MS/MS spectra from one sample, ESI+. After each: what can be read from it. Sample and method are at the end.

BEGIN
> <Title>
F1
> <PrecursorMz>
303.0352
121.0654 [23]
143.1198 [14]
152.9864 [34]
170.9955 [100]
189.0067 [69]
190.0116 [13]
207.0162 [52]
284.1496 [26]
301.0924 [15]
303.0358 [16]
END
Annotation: Ranked ion formulas (unconfirmed): C8H11F3N2O5P+ (56% of fragment height). If right, neutral C8H10F3N2O5P, [M+H]+. Under C8H11F3N2O5P+: fragment formulas: 207.0162 C5H8N2O5P+, 189.0067 C2H7FN2O5P+, 170.9955 C2H5FN2O4P+, 121.0654 C5H10FO2+. Retention time: 0.6 min.

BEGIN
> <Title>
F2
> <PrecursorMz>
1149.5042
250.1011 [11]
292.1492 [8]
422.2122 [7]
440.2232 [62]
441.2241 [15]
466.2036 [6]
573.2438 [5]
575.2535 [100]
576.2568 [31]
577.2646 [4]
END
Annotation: Tentative composition C66H71F2N4O12+. Much of the strong signal is not assigned to this ion. Retention time: 4.5 min.

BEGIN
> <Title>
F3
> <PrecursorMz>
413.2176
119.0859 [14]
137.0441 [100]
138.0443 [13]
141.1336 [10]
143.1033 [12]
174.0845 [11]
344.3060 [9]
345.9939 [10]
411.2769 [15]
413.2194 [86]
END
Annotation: Not annotated. Retention time: 4.2 min.

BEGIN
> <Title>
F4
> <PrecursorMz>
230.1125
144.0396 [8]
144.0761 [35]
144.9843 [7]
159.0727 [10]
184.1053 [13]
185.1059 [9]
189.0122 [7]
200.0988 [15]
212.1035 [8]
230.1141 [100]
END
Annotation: Losses from the precursor: CH2O2 to 184.1053. Retention time: 0.5 min.

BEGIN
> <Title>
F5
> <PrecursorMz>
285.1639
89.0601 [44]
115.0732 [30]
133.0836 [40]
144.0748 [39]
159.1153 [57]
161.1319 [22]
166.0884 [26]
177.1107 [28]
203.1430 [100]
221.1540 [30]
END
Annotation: Small ions: 161.1319 C12H17+, 159.1153 C12H15+, 89.0601 C4H9O2+. Retention time: 2.9 min.

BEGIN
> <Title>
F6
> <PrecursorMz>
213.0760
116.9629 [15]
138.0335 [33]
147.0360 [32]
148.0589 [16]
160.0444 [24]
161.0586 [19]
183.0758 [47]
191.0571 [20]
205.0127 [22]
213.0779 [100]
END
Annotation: Not annotated. Retention time: 2.5 min.

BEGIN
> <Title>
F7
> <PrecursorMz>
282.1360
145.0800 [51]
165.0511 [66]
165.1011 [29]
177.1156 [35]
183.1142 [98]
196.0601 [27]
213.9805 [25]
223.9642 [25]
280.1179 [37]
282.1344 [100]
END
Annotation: Unknown. Retention time: 1.9 min.

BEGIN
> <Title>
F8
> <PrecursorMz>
573.2380
143.1080 [29]
310.1203 [18]
312.1408 [13] C15H22NO6+
322.1258 [20] C16H20NO6+
324.1378 [38]
325.1377 [14]
452.1852 [29]
454.1994 [40]
557.3587 [14]
573.2384 [100] C33H34FN2O6+ (precursor)
END
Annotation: Likely formula C33H33FN2O6 ([M+H]+, ion C33H34FN2O6+). This scan alone may not settle the call. Estimated probability 0.77. Retention time: 4.4 min.
Chance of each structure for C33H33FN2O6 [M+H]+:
- CC(C)C1(C(=O)Nc2ccccc2)C(=O)N(CCC2CC(O)CC(=O)O2)C(c2ccc(F)cc2)=C1c1ccc(O)cc1 (in silico), p=0.07
- CC(C)C1(C(=O)Nc2ccccc2)C(=O)N(CCC2CC(O)CC(=O)O2)C(c2ccc(F)cc2O)=C1c1ccccc1 (in silico), p=0.03
- none of these, p=0.90

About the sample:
Organism: Homo sapiens
Mass spectrometer: maXis impact HD
Preparation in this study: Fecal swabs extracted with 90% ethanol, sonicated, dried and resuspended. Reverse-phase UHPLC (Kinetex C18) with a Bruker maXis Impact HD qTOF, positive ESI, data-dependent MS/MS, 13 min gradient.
Material: stool (fecal swab)
Extract: 90% ethanol-water
Method: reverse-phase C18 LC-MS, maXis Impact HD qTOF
Project: American Gut Phase 1 - Metabolomics
Keywords: human, stool, fecal, metabolome
MassIVE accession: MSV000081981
